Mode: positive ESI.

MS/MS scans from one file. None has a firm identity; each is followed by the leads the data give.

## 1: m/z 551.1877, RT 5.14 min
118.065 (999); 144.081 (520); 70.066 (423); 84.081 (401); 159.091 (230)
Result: Tentatively Cc1cc(CN2CCN(c3c(Br)cnc4nc(-c5ccc(N6CCN(C)CC6)cc5)[nH]c34)CC2)no1 (C26H31BrN8O, [M+H]+). (p = 0.53).
Peaks: 159.091 C10H11N2+ | 144.081 C10H10N+ | 118.065 C8H8N+ | 84.081 C5H10N+ | 70.066 C4H8N+
Ranked candidates for C26H31BrN8O [M+H]+: Cc1cc(CN2CCN(c3c(Br)cnc4nc(-c5ccc(N6CCN(C)CC6)cc5)[nH]c34)CC2)no1, p=53% | not listed, p=47%

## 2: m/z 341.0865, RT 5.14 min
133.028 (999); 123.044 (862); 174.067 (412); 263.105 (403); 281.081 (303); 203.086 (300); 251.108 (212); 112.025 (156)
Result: Ion formula probably C15H17O9+. (p = 0.58).
Peaks: 174.067 C11H10O2+• | 133.028 C8H5O2+ | 123.044 C7H7O2+
Ranked candidates for C15H16O9 [M+H]+: Daphnin, O=c1ccc2ccc(OC3OC(CO)C(O)C(O)C3O)c(O)c2o1, p=26% | not listed, p=74%

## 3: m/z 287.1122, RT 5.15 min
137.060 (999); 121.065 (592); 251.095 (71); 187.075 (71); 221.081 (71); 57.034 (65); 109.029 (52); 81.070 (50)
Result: Ion formula probably C13H19O7+. (p = 0.78).
Peaks: 221.081 C12H13O4+ loss of CH6O3 | 187.075 C12H11O2+ | 137.060 C8H9O2+ | 121.065 C8H9O+ | 109.029 C6H5O2+ | 81.070 C6H9+ | 57.034 C3H5O+
Ranked candidates for C13H18O7 [M+H]+: Cc1cc(O)cc(OC2OC(CO)C(O)C(O)C2O)c1, p=13% | not listed, p=87%
